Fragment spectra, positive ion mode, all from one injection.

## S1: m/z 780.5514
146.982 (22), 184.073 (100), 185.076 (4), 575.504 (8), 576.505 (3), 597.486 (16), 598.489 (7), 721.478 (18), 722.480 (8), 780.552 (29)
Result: Ion formula probably C42H80NNaO8P+. Likely class: Glycerophospholipids. Estimated probability 0.62. Retention 10.5 min.
Assigned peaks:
780.552 = precursor
721.478 = C39H71NaO8P+
575.504 = C37H67O4+
146.982 = C2H5NaO4P+

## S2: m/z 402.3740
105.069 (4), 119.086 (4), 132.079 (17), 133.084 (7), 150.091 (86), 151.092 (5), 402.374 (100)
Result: Ion C27H48NO+, likely [M+H]+ of C27H47NO; structure open. Estimated probability 0.78. Retention 10.5 min.
Chance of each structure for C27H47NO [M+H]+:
18% N-octadecyl-3-phenylpropanamide, CCCCCCCCCCCCCCCCCCNC(=O)CCc1ccccc1
11% CCCCCCCCCCCCCCCCCCNC(=O)c1ccc(CC)cc1 (in silico)
71% other
Assigned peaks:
402.374 = precursor
150.091 = C9H12NO+
119.086 = C9H11+
105.069 = C8H9+

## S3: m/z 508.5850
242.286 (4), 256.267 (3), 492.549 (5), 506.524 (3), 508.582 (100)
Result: Reads as inorganic or metal-containing ion. Estimated probability 0.80. Retention 10.6 min.

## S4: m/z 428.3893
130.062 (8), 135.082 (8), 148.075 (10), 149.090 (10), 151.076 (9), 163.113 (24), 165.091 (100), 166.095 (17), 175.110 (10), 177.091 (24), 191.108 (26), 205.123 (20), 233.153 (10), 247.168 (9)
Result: Small ions: 165.091 C10H13O2+. Retention 10.6 min.

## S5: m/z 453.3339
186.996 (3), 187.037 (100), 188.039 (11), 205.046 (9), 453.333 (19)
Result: Ion formula probably C28H46NaO3+. Estimated probability 0.58. Retention 10.7 min.
Chance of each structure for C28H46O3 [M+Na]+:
11% Cc1c(O)cc2c(c1C=O)OC(C)(CCCC(C)CCCC(C)CCCC(C)C)CC2
10% Cc1cc(O)c(C=O)c2c1OC(C)(CCCC(C)CCCC(C)CCCC(C)C)CC2
6% CC(=O)c1c(O)ccc2c1OC(C)(CCCC(C)CCCC(C)CCCC(C)C)CC2
4% CC(=O)c1cc2c(cc1O)OC(C)(CCCC(C)CCCC(C)CCCC(C)C)CC2
69% other
Assigned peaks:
453.333 = precursor
187.037 = C9H8NaO3+

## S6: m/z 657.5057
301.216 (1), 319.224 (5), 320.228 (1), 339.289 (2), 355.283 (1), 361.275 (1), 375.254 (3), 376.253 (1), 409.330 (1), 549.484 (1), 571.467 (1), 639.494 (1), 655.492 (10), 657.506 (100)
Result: Ion formula C39H70NaO6+; adduct and structure open. Likely class: Glycerolipids. Estimated probability 0.97. Retention 10.8 min.
Assigned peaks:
657.506 = precursor
639.494 = C39H68NaO5+
571.467 = C35H64NaO4+
549.484 = C33H66NaO4+
375.254 = C23H35O4+
355.283 = C21H39O4+
339.289 = C21H39O3+
319.224 = C18H32NaO3+
301.216 = C20H29O2+

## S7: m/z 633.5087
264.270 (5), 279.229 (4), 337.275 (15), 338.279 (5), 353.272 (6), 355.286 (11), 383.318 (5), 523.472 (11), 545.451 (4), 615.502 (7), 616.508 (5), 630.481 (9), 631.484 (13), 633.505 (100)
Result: Ion formula C39H69O6+; adduct and structure open. This scan alone may not settle the call. Retention 10.8 min.

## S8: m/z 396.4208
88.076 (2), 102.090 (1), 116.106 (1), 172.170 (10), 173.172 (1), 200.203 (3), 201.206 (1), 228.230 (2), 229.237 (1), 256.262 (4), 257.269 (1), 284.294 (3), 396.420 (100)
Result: [M+H]+ of C26H53NO; a weak lead is N-octyloctadecanamide, CCCCCCCCCCCCCCCCCC(=O)NCCCCCCCC or something close to it. Likely class: Fatty Acyls. Estimated probability 0.52. Retention 10.8 min.
Chance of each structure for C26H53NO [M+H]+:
13% N-octyloctadecanamide, CCCCCCCCCCCCCCCCCC(=O)NCCCCCCCC
12% N-hexadecyldecanamide, CCCCCCCCCCCCCCCCNC(=O)CCCCCCCCC
7% 16-methyl-N-octylheptadecanamide, CCCCCCCCNC(=O)CCCCCCCCCCCCCCC(C)C
4% N,N-dioctyldecanamide, CCCCCCCCCC(=O)N(CCCCCCCC)CCCCCCCC
64% other
Assigned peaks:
396.420 = precursor
284.294 = C18H38NO+
172.170 = C10H22NO+
102.090 = C5H12NO+
88.076 = C4H10NO+

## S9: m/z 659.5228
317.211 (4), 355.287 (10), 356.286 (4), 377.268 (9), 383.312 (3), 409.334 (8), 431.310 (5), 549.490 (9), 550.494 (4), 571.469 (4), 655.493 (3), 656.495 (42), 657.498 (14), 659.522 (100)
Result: Ion formula probably C39H72NaO6+. This scan alone may not settle the call. Retention 10.9 min.

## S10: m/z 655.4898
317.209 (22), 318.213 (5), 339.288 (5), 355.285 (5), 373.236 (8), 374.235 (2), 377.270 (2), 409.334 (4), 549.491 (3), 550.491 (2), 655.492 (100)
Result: Ion formula probably C39H68NaO6+. Retention 11.0 min.
Assigned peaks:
655.492 = precursor
373.236 = C23H33O4+
355.285 = C21H39O4+
317.209 = C18H30NaO3+

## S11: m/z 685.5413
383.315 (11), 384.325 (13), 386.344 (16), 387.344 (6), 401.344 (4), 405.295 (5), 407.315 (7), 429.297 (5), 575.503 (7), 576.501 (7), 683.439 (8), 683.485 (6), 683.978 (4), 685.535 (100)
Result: Ion formula probably C41H74NaO6+. This scan alone may not settle the call. Retention 11.1 min.

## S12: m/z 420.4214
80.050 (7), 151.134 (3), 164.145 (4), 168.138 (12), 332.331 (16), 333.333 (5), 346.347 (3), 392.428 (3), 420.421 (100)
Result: Formula candidates: C28H54NO+ (score 0.56, explains 60%). If right, neutral C28H53NO, [M+H]+. Under C28H54NO+: fragment formulas: 346.347 C24H44N+, 332.331 C23H42N+, 168.138 C10H18NO+, 80.050 C5H6N+. Retention 11.1 min.

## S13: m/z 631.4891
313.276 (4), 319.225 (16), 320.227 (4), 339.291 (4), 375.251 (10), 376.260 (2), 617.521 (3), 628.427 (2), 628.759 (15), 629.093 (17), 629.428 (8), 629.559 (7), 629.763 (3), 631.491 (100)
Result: Ion formula probably C37H68NaO6+. Retention 11.2 min.

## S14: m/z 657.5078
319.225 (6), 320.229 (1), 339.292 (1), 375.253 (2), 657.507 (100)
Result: Ion formula probably C39H70NaO6+. Retention 11.2 min.
Assigned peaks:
657.507 = precursor
375.253 = C23H35O4+
319.225 = C18H32NaO3+

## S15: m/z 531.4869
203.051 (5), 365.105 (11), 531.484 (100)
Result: Ion formula C32H64N2NaO2+; adduct and structure open. This ion alone may not settle the call. Retention 11.2 min.

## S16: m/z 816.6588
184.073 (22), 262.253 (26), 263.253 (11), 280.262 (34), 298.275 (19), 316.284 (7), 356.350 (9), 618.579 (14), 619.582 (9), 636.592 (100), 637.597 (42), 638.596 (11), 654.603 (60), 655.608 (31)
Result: Tentatively the lipid HexCer 40:1;O4 (C46H89NO10, [M+H]+). Estimated probability 0.66. Retention 11.4 min.
Assigned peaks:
654.603 = C40H80NO5+
636.592 = C40H78NO4+
619.582 = C44H75O+
618.579 = C40H76NO3+
356.350 = C22H46NO2+
316.284 = C18H38NO3+
280.262 = C18H34NO+
262.253 = C18H32N+
184.073 = C9H12O4+•

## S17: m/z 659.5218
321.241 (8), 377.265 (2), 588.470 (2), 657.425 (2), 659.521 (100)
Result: Ion formula probably C39H72NaO6+. Estimated probability 0.68. Retention 11.5 min.
Assigned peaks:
659.521 = precursor
377.265 = C21H38NaO4+
321.241 = C18H34NaO3+

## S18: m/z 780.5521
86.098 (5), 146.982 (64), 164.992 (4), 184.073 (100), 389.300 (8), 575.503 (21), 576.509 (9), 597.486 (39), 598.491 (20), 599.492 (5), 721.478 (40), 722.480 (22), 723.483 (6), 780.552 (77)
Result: Ion formula probably C42H80NNaO8P+. Likely class: Glycerophospholipids. Estimated probability 0.62. Retention 11.6 min.
Assigned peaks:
780.552 = precursor
721.478 = C39H71NaO8P+
598.491 = C33H70NNaO4P+
575.503 = C37H67O4+
164.992 = C2H7NaO5P+
146.982 = C2H5NaO4P+

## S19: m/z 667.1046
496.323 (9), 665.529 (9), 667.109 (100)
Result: Reads as inorganic or metal-containing ion. This scan alone may not settle the call. Estimated probability 0.56. Retention 11.7 min.

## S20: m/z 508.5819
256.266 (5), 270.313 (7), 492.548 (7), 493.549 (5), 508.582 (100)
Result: Ion formula probably C35H74N+. Retention 11.7 min.

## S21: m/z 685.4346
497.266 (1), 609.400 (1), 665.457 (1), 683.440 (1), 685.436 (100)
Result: Ion formula probably C42H63NaO4P+. This ion alone may not settle the call. Retention 11.8 min.

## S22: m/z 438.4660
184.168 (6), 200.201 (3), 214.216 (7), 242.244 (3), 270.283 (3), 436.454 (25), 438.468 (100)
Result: Ion formula probably C29H60NO+. This scan alone may not settle the call. Retention 11.8 min.

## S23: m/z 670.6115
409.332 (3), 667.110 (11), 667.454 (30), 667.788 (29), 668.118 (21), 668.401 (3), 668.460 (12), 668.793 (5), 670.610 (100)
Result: Ion formula C42H81NNaO3+; adduct and structure open. This ion alone may not settle the call. Some main peaks are unassigned, so the spectrum may be mixed. Retention 11.8 min.

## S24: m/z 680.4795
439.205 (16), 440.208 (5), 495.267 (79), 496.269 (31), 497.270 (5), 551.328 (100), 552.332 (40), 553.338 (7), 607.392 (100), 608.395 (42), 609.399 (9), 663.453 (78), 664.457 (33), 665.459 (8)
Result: [M+NH4]+ of C42H63O4P, probably Tris(2,4-di-tert-butylphenyl)phosphate, CC(C)(C)c1ccc(OP(=O)(Oc2ccc(C(C)(C)C)cc2C(C)(C)C)Oc2ccc(C(C)(C)C)cc2C(C)(C)C)c(C(C)(C)C)c1. Likely class: Organic phosphoric acids and derivatives. Estimated probability 0.80. Retention 11.8 min.
Chance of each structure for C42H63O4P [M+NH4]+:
80% Tris(2,4-di-tert-butylphenyl)phosphate, CC(C)(C)c1ccc(OP(=O)(Oc2ccc(C(C)(C)C)cc2C(C)(C)C)Oc2ccc(C(C)(C)C)cc2C(C)(C)C)c(C(C)(C)C)c1
20% other
Assigned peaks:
663.453 = C42H64O4P+
607.392 = C38H56O4P+
551.328 = C34H48O4P+
495.267 = C30H40O4P+

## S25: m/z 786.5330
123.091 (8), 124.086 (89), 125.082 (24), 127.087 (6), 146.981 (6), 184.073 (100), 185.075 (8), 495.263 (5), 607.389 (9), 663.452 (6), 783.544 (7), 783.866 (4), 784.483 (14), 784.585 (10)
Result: Small ions: 127.087 C6H11N2O+, 125.082 C5H9N4+, 124.086 C6H10N3+, 123.091 C7H11N2+. Retention 11.8 min.

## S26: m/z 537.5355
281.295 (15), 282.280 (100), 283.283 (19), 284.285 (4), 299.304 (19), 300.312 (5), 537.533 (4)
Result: [M+H]+ of C34H68N2O2; a weak lead is N-[2-(hexadecanoylamino)ethyl]hexadecanamide, CCCCCCCCCCCCCCCC(=O)NCCNC(=O)CCCCCCCCCCCCCCC or something close to it. Likely class: Fatty Acyls. Estimated probability 0.68. Retention 12.0 min.
Chance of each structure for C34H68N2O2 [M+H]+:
68% N-[2-(hexadecanoylamino)ethyl]hexadecanamide, CCCCCCCCCCCCCCCC(=O)NCCNC(=O)CCCCCCCCCCCCCCC
32% other
Assigned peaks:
537.533 = precursor
299.304 = C18H39N2O+
282.280 = C18H36NO+
281.295 = C18H37N2+

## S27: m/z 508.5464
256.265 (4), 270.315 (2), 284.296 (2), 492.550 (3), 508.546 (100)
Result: Ion formula probably C34H70NO+. Retention 12.0 min.

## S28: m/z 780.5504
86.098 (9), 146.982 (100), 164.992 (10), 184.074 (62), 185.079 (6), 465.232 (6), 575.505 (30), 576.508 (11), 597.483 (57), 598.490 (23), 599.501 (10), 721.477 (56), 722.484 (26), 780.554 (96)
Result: Tentatively the lipid PC 34:2 (C42H80NO8P, [M+Na]+). Estimated probability 0.61. Retention 12.2 min.
Assigned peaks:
780.554 = precursor
722.484 = C39H72NaO8P+•
721.477 = C39H71NaO8P+
575.505 = C40H65NO+•
164.992 = C2H7NaO5P+
146.982 = C2H5NaO4P+

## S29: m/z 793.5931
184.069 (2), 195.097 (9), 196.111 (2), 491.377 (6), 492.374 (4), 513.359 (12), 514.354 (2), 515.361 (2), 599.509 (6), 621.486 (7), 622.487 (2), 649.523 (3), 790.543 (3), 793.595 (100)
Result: Ion formula probably C48H82NaO7+. This scan alone may not settle the call. Retention 12.5 min.

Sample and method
Source given for the study: food metagenome
Instrument: maXis
Food category: food_source_plant
Extract: ethanol-water (19:1)
Material: Licorice
Method: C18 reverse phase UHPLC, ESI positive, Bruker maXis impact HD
Setting: solid material, frozen
Data set: GFOP - Food - Beverage - Data set 1
MassIVE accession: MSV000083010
